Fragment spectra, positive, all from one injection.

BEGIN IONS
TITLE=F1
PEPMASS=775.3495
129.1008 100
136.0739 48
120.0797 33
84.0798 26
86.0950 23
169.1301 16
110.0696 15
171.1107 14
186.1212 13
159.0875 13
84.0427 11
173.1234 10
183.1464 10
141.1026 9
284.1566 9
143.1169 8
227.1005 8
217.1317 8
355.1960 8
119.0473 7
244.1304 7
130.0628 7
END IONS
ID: By mass alone: 143.1169 C7H15N2O+, 110.0696 C5H8N3+, 86.0950 C5H12N+, 84.0798 C5H10N+. Observed at 4.1 min.

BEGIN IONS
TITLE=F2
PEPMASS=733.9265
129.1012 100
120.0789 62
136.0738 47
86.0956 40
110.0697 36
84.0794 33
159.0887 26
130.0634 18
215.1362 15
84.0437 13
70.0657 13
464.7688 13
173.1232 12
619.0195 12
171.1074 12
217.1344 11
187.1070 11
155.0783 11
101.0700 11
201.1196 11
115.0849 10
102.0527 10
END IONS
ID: By mass alone: 130.0634 C9H8N+, 115.0849 C5H11N2O+, 110.0697 C5H8N3+, 101.0700 C4H9N2O+, 86.0956 C5H12N+, 84.0794 C5H10N+, 84.0437 C4H6NO+. Observed at 4.2 min.

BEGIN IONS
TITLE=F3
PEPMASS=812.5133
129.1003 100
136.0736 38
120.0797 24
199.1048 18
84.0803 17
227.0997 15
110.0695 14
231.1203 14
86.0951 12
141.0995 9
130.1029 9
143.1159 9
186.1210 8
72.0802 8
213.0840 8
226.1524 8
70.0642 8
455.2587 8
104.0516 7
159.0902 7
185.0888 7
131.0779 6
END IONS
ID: By mass alone: 159.0902 C10H11N2+, 110.0695 C5H8N3+, 86.0951 C5H12N+, 84.0803 C5H10N+, 72.0802 C4H10N+, 70.0642 C4H8N+. Observed at 4.4 min.

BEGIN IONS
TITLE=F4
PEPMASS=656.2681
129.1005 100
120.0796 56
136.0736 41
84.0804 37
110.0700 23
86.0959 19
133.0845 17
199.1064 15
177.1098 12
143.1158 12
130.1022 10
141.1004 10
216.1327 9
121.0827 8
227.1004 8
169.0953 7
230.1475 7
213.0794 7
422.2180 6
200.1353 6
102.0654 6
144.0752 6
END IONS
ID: By mass alone: 169.0953 C8H13N2O2+, 144.0752 C5H10N3O2+, 133.0845 C6H13O3+, 110.0700 C5H8N3+, 102.0654 C3H8N3O+, 86.0959 C5H12N+, 84.0804 C5H10N+. Ranked ion formulas (unconfirmed): C23H42N7O15+ 0.08. Observed at 4.4 min.

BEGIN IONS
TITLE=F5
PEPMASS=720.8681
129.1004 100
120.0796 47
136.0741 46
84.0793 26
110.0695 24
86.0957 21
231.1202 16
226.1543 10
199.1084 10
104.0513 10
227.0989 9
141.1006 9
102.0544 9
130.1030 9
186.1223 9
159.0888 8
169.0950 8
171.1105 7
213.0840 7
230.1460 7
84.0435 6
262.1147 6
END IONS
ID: By mass alone: 141.1006 C7H13N2O+, 110.0695 C5H8N3+, 102.0544 C4H8NO2+, 86.0957 C5H12N+, 84.0793 C5H10N+, 84.0435 C4H6NO+. Observed at 4.4 min.

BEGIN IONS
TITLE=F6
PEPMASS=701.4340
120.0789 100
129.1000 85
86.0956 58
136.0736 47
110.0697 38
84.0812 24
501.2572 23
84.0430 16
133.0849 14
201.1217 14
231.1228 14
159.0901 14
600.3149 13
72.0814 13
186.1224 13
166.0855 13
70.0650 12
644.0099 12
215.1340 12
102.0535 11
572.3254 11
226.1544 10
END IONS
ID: By mass alone: 159.0901 C10H11N2+, 133.0849 C6H13O3+, 110.0697 C5H8N3+, 102.0535 C4H8NO2+, 86.0956 C5H12N+, 84.0430 C4H6NO+, 70.0650 C4H8N+. Observed at 4.5 min.

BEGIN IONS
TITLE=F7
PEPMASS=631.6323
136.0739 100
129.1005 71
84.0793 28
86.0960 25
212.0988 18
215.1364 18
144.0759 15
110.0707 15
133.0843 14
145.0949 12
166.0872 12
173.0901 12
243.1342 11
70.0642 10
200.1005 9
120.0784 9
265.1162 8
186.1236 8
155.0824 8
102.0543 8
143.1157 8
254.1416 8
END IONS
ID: By mass alone: 173.0901 C7H13N2O3+, 145.0949 C6H13N2O2+, 102.0543 C4H8NO2+, 86.0960 C5H12N+, 84.0793 C5H10N+, 70.0642 C4H8N+. Observed at 4.6 min.

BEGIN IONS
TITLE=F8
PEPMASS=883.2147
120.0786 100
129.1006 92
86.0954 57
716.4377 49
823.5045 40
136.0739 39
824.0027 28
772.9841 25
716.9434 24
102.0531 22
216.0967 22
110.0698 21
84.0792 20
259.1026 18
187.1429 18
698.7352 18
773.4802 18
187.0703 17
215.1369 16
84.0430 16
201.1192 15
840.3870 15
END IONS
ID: By mass alone: 110.0698 C5H8N3+, 86.0954 C5H12N+, 84.0792 C5H10N+, 84.0430 C4H6NO+. Observed at 4.7 min.

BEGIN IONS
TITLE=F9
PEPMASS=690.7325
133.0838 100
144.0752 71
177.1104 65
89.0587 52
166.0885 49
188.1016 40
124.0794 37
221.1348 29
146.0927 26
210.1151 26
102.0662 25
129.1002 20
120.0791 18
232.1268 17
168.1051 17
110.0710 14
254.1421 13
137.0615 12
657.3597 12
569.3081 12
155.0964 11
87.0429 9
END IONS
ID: By mass alone: 144.0752 C5H10N3O2+, 89.0587 C4H9O2+, 87.0429 C4H7O2+. Observed at 4.9 min.

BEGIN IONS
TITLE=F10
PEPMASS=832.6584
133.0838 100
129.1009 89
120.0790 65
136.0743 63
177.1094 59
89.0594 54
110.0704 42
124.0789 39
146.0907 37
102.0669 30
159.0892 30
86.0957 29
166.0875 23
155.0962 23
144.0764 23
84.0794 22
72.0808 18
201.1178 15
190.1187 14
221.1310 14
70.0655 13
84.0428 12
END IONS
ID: By mass alone: 146.0907 C5H12N3O2+, 110.0704 C5H8N3+, 89.0594 C4H9O2+, 86.0957 C5H12N+, 84.0794 C5H10N+, 84.0428 C4H6NO+. Observed at 4.9 min.

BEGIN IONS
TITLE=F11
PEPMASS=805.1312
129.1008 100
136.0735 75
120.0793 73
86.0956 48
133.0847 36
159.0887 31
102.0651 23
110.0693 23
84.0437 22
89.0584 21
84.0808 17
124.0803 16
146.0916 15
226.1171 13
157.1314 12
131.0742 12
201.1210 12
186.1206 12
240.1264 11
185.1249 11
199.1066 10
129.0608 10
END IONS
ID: By mass alone: 133.0847 C6H13O3+, 102.0651 C3H8N3O+, 89.0584 C4H9O2+, 86.0956 C5H12N+, 84.0437 C4H6NO+. Observed at 4.9 min.

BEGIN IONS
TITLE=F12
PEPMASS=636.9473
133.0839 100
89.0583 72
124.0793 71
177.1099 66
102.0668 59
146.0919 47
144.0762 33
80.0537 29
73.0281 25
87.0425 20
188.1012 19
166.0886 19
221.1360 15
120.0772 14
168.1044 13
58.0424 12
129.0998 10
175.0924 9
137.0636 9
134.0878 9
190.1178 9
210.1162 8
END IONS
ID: By mass alone: 89.0583 C4H9O2+, 87.0425 C4H7O2+, 73.0281 C3H5O2+. Observed at 5.0 min.

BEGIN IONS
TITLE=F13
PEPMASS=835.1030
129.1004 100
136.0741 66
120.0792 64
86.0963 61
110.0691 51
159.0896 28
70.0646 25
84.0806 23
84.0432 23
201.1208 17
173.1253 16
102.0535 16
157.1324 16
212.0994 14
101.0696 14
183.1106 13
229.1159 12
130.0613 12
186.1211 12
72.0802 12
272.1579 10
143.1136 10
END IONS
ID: By mass alone: 159.0896 C10H11N2+, 157.1324 C8H17N2O+, 102.0535 C4H8NO2+, 101.0696 C4H9N2O+, 84.0806 C5H10N+, 84.0432 C4H6NO+, 72.0802 C4H10N+, 70.0646 C4H8N+. Observed at 5.0 min.

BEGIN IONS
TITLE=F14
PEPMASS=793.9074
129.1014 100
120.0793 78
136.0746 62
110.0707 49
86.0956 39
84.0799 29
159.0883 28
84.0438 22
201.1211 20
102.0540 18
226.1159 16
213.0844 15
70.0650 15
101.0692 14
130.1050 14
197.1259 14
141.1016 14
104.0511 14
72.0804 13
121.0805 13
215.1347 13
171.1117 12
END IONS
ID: By mass alone: 102.0540 C4H8NO2+, 101.0692 C4H9N2O+, 86.0956 C5H12N+, 84.0799 C5H10N+, 84.0438 C4H6NO+, 72.0804 C4H10N+, 70.0650 C4H8N+. Observed at 5.0 min.

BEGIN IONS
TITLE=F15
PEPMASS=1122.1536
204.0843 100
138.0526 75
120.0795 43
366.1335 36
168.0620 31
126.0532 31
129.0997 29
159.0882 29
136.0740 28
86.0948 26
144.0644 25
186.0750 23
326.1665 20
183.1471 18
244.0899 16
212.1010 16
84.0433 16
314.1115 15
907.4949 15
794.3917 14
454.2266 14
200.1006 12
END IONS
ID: By mass alone: 144.0644 C6H10NO3+, 84.0433 C4H6NO+. Observed at 5.2 min.

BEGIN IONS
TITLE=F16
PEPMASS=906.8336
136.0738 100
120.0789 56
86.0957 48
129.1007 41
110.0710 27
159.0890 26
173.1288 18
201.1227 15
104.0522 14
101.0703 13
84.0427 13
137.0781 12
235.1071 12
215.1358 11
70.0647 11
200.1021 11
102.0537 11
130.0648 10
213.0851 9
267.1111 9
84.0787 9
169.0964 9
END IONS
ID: By mass alone: 102.0537 C4H8NO2+, 101.0703 C4H9N2O+, 86.0957 C5H12N+, 70.0647 C4H8N+. Observed at 5.3 min.

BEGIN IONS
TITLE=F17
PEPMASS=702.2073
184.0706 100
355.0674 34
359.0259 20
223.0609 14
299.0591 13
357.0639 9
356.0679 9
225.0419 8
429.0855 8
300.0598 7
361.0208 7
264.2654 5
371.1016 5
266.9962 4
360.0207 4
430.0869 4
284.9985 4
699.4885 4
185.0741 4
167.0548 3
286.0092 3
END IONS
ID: Likely siloxane background ion. Observed at 9.4 min.

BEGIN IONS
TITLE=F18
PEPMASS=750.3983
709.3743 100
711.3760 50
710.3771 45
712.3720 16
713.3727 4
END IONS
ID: Ranked ion formulas (unconfirmed): C37H61NNaO13+ 0.21. Observed at 11.0 min.

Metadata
Organism or sample type: Homo sapiens
Mass spectrometer: impact
Study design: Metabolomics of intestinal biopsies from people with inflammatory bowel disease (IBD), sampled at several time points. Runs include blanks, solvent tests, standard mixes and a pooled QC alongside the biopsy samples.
Clinical group: inflammatory bowel disease
Material: intestinal biopsy
MassIVE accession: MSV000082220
